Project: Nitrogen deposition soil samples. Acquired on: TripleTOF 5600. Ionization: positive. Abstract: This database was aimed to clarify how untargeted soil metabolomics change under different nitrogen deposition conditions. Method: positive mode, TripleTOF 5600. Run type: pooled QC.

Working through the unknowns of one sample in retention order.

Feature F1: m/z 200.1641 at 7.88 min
- 81.071 -> I=100 [C6H9+ (C5H13NO2 lost)]
- 67.057 -> I=87
- 95.086 -> I=81 [C7H11+ (C4H11NO2 lost)]
- 79.057 -> I=52
- 69.075 -> I=23
- 147.116 -> I=20 [C11H15+ (2 H2O + NH3 lost)]
- 123.115 -> I=19
- 93.069 -> I=16 [C7H9+ (C4H13NO2 lost)]
- 41.043 -> I=11
- 55.060 -> I=4
ID: Ion formula C11H22NO2+; adduct and structure open. This scan alone may not settle the call.

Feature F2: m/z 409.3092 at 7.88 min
- 409.309 -> I=100 [C28H41O2+ precursor]
- 80.050 -> I=25
- 267.174 -> I=22 [C19H23O+ (C9H18O lost)]
- 321.222 -> I=18 [C23H29O+ (C5H12O lost)]
- 391.305 -> I=17 [C28H39O+ (H2O lost)]
- 295.210 -> I=17 [C21H27O+ (C7H14O lost)]
- 213.130 -> I=11 [C15H17O+ (C13H24O lost)]
- 143.091 -> I=9
- 251.182 -> I=9 [C19H23+ (C9H18O2 lost)]
- 171.109 -> I=9
- 209.132 -> I=8 [C16H17+]
- 173.089 -> I=8
- 223.147 -> I=7 [C17H19+ (C11H22O2 lost)]
- 226.138 -> I=6
- 97.065 -> I=6 [C6H9O+]
- 69.075 -> I=6
- 197.127 -> I=5
- 185.130 -> I=5
- 309.224 -> I=5 [C22H29O+ (C6H12O lost)]
- 107.086 -> I=5 [C8H11+]
- 81.070 -> I=4 [C6H9+]
- 199.158 -> I=4
ID: Ion formula probably C28H41O2+.
Structure candidates for C28H40O2 [M+H]+, most likely first: Ganodermaside B, CC(C)C(C)C=CC(C)C1CC(O)C2=C3C=CC4=CC(=O)CCC4(C)C3CCC21C 0.10 | something else 0.90

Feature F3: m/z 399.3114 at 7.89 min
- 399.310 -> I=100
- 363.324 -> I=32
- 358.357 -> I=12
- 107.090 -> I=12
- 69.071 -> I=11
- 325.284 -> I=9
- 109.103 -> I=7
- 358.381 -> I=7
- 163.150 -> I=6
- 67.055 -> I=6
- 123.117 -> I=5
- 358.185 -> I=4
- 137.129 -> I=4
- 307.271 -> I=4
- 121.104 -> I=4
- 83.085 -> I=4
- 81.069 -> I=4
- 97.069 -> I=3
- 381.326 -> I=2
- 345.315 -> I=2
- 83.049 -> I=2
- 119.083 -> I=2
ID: Ion formula probably C21H44NaO5+. Another ion of the same compound would help confirm this.

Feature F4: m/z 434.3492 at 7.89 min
- 399.310 -> I=100 [C23H43O5+ (H2O + NH3 lost)]
- 381.302 -> I=99 [C23H41O4+ (2 H2O + NH3 lost)]
- 325.273 -> I=35 [C20H37O3+ (C3H11NO3 lost)]
- 121.101 -> I=16 [C9H13+]
- 261.254 -> I=12
- 307.270 -> I=11
- 81.070 -> I=11 [C6H9+]
- 109.102 -> I=10 [C8H13+]
- 163.151 -> I=10
- 95.085 -> I=9 [C7H11+]
- 83.086 -> I=8 [C6H11+]
- 205.197 -> I=7 [C15H25+]
- 289.238 -> I=6 [C16H33O4+ (C7H15NO2 lost)]
- 69.073 -> I=6
- 207.063 -> I=5
- 135.116 -> I=5 [C10H15+]
- 133.066 -> I=3
- 416.323 -> I=3
- 353.319 -> I=2
- 307.254 -> I=2
ID: Probably MG 20:1;O2, C23H44O6, as [M+NH4]+.

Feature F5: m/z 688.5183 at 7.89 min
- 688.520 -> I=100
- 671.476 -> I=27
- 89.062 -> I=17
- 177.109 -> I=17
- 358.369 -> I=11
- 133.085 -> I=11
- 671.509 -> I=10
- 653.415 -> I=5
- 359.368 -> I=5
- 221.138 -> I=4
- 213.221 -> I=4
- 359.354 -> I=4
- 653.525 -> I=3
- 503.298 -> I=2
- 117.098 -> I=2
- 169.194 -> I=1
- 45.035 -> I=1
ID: Ion formula probably C34H74NO12+. This scan alone may not settle the call.

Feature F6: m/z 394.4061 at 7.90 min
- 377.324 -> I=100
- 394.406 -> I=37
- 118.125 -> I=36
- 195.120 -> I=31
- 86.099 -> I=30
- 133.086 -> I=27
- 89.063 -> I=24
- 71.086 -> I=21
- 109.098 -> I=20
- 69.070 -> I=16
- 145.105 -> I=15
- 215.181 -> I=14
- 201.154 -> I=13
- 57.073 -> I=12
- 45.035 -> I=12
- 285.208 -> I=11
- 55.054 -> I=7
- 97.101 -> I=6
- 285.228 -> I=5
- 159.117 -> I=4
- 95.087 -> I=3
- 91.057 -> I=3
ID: Ion formula probably C26H52NO+. This scan alone may not settle the call. Some main peaks are unassigned, so the spectrum may be mixed.

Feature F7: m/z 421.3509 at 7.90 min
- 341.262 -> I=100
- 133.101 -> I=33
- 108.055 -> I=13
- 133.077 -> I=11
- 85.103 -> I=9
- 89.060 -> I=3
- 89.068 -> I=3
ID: Ion formula C23H49O6+; adduct and structure open. This scan alone may not settle the call.

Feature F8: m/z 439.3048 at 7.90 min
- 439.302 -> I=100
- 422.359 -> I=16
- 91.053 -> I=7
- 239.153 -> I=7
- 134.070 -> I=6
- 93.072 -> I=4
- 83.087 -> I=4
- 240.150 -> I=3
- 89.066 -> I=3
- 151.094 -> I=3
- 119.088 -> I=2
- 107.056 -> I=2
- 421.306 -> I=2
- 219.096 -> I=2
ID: Ion formula C23H44NaO6+; adduct and structure open. Another ion of the same compound would help confirm this.
